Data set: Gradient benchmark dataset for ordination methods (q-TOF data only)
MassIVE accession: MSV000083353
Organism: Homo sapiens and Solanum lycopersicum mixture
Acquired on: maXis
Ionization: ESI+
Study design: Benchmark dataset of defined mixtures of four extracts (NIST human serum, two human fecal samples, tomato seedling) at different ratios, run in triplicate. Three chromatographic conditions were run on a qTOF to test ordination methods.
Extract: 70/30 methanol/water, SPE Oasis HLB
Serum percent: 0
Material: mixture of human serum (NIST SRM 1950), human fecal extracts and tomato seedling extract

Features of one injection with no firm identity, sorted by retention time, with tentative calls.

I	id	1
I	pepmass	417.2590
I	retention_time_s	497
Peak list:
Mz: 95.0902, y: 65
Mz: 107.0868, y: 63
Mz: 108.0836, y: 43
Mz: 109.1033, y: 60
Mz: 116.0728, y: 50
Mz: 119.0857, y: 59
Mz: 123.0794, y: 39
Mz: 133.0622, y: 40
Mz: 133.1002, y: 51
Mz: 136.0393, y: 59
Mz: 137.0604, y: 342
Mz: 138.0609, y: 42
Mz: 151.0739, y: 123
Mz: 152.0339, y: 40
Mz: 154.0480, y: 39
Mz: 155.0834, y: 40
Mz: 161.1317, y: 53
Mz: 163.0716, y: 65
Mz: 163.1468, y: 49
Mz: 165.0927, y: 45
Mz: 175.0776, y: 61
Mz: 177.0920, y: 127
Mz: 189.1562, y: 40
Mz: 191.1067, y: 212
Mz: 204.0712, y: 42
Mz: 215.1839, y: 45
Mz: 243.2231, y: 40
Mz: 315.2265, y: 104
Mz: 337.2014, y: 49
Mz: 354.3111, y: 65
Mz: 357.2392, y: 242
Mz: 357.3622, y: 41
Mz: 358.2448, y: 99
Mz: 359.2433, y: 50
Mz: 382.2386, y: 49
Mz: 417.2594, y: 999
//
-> Tentative composition C23H38NaO5+.

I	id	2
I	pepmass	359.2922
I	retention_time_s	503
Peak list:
Mz: 81.0697, y: 109, label: C6H9+
Mz: 91.0538, y: 132, label: C7H7+
Mz: 93.0691, y: 322, label: C7H9+
Mz: 95.0857, y: 620, label: C7H11+
Mz: 105.0711, y: 152
Mz: 107.0845, y: 646, label: C8H11+
Mz: 109.1008, y: 632, label: C8H13+
Mz: 119.0803, y: 106
Mz: 121.1001, y: 443, label: C9H13+
Mz: 133.1028, y: 248
Mz: 135.1165, y: 999, label: C10H15+
Mz: 145.0988, y: 119
Mz: 147.1163, y: 597, label: C11H15+
Mz: 149.1322, y: 673, label: C11H17+
Mz: 159.1151, y: 105
Mz: 161.1301, y: 297
Mz: 163.1131, y: 138
Mz: 163.1485, y: 342, label: C12H19+
Mz: 171.1183, y: 175
Mz: 175.1505, y: 265
Mz: 177.1261, y: 208, label: C12H17O+
Mz: 177.1636, y: 207, label: C13H21+
Mz: 181.1247, y: 119
Mz: 187.1471, y: 117, label: C14H19+
Mz: 189.1629, y: 262, label: C14H21+
Mz: 193.1251, y: 170
Mz: 195.1355, y: 173
Mz: 201.1640, y: 158, label: C15H21+
Mz: 203.1798, y: 189, label: C15H23+
Mz: 215.1831, y: 134
Mz: 217.1943, y: 124, label: C16H25+
Mz: 249.1839, y: 215, label: C16H25O2+
Mz: 263.2020, y: 155
Mz: 303.2317, y: 108, label: C20H31O2+ loss of C4H8
Mz: 323.2734, y: 165, label: C24H35+ loss of 2 H2O
Mz: 359.2970, y: 197, label: precursor
//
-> Tentatively Lithocholic acid, CC(CCC(=O)O)C1CCC2C3CCC4CC(O)CCC4(C)C3CCC12C (C24H40O3, [M+H-H2O]+). Likely class: Steroids and steroid derivatives.
Candidates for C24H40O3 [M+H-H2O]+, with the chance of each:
  Lithocholic acid, CC(CCC(=O)O)C1CCC2C3CCC4CC(O)CCC4(C)C3CCC12C (0.59)
  CC(CCC(=O)O)C1CCC2C3CCC4CCCC(O)C4(C)C3CCC12C (0.04)
  7alpha-Hydroxy-5beta-cholan-24-oic Acid, CC(CCC(=O)O)C1CCC2C3C(O)CC4CCCCC4(C)C3CCC12C (0.03)
  something else (0.34)

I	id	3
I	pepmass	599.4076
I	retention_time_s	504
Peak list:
Mz: 144.0949, y: 52
Mz: 147.0814, y: 110
Mz: 148.0832, y: 50
Mz: 157.1009, y: 108, label: C12H13+
Mz: 159.1176, y: 45
Mz: 163.1083, y: 44
Mz: 165.0926, y: 473
Mz: 166.0906, y: 99
Mz: 171.1203, y: 84
Mz: 179.1057, y: 49, label: C11H15O2+
Mz: 181.1236, y: 79
Mz: 183.1144, y: 91
Mz: 185.1325, y: 71, label: C14H17+
Mz: 186.1392, y: 55
Mz: 187.1449, y: 52
Mz: 191.1063, y: 56, label: C12H15O2+
Mz: 197.1293, y: 61
Mz: 203.1429, y: 373, label: C14H19O+
Mz: 204.1442, y: 52
Mz: 207.1397, y: 80
Mz: 211.1463, y: 116
Mz: 219.1358, y: 46
Mz: 221.1539, y: 999, label: C14H21O2+
Mz: 222.1564, y: 106
Mz: 247.1689, y: 124, label: C16H23O2+
Mz: 248.1749, y: 91
Mz: 286.1903, y: 58
Mz: 287.2011, y: 164, label: C19H27O2+
Mz: 299.2083, y: 51
Mz: 325.2197, y: 61
Mz: 327.2310, y: 108, label: C22H31O2+
Mz: 341.3056, y: 161, label: C21H41O3+
Mz: 365.2513, y: 80
Mz: 419.2967, y: 81
Mz: 427.2885, y: 114
Mz: 599.4036, y: 271, label: precursor
//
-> Tentative composition C40H55O4+. Likely class: Prenol lipids. This scan alone may not settle the call.
